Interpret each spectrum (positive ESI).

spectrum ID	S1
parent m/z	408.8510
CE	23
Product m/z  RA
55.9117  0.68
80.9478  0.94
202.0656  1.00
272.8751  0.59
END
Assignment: Reads as inorganic or metal-containing ion. Elutes at 2.5 min.

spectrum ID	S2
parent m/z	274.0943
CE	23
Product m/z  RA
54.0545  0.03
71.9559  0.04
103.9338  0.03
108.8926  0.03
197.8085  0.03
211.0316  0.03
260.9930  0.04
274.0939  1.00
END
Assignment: Ion formula probably C19H13O2+. What was isolated is the M+1 isotope of that ion. The spectrum may be mixed. Elutes at 2.2 min.

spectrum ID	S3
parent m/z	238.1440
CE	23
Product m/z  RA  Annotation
55.9463  0.01
164.0709  0.02  C9H10NO2+
182.0812  0.14  C9H12NO3+
202.0655  0.02
238.1434  1.00  C13H20NO3+ precursor
END
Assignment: Ion formula probably C13H20NO3+. Elutes at 2.0 min.

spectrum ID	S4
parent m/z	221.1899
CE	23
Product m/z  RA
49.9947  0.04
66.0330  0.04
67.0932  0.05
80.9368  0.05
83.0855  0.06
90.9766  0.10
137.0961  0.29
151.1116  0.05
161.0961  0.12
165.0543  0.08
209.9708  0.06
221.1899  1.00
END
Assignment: Ion formula probably C15H25O+. The spectrum may be mixed. Elutes at 2.2 min.

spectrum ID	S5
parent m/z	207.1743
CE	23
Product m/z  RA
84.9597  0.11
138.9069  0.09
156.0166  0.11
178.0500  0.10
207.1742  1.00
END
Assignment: Ion formula probably C14H23O+. Elutes at 3.0 min.

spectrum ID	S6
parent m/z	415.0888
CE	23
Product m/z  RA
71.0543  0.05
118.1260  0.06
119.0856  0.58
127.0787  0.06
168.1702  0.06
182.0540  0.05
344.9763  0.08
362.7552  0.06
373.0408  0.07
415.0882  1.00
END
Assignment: Losses from the precursor: C3H6 to 373.0408. Elutes at 2.0 min.

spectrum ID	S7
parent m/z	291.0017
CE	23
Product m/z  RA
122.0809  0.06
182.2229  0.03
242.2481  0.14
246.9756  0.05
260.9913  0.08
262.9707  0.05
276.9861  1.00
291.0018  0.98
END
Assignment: Reads as inorganic or metal-containing ion. The spectrum may be mixed. Elutes at 2.3 min.

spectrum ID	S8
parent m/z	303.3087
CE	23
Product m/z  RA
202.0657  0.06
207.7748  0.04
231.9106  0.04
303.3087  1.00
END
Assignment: Ion formula probably C18H40NO2+. What was isolated is the M+1 isotope of that ion. Elutes at 2.4 min.

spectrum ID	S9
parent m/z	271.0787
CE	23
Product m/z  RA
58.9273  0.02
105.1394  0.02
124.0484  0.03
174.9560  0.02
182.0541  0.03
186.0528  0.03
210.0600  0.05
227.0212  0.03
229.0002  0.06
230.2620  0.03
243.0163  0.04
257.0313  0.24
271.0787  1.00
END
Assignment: Composition C10H16NaO7+; not identified further. Possibly formed in the source. Elutes at 1.8 min.

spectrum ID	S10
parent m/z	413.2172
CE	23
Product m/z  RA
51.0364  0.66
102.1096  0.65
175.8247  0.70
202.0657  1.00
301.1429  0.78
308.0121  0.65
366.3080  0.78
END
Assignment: Ion formula probably C21H33O8+. This ion alone may not settle the call. Elutes at 2.3 min.

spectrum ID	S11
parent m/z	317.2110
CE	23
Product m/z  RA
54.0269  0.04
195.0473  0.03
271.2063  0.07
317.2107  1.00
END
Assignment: Ion C20H29O3+, likely [M+H]+ of C20H28O3; structure open. Elutes at 2.7 min.

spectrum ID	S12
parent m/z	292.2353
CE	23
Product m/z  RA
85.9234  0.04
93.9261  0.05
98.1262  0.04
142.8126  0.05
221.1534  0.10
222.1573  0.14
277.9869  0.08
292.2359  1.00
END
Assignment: Ion formula probably C19H31O2+. What was isolated is the M+1 isotope of that ion. Elutes at 2.6 min.

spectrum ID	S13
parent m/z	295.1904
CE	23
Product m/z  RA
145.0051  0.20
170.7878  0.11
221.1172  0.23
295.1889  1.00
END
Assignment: Composition C17H27O4+; not identified further. A better scan would help confirm this. The spectrum may be mixed. Elutes at 2.0 min.

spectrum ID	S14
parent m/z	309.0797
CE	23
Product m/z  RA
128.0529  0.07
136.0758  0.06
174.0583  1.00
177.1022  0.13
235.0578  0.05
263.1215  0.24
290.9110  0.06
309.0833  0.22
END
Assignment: Ranked ion formulas (unconfirmed): C15H15ClFN2O2+ (score 0.39, explains 57%). The spectrum may be mixed. Elutes at 1.9 min.

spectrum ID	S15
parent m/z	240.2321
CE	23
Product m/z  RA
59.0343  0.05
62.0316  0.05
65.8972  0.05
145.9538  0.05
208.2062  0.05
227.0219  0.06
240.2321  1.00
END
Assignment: Composition C15H30NO+; not identified further. This ion alone may not settle the call. Elutes at 2.5 min.

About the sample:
Sample origin: Homo sapiens
Acquired on: Thermo Orbitrap Exploris 240
Material: cultured fibroblast cells
Treatment: HCMV infection (TB40/E-GFP)
Strain: HFF-hTERT fibroblasts
Time: 72 hours post infection
Study: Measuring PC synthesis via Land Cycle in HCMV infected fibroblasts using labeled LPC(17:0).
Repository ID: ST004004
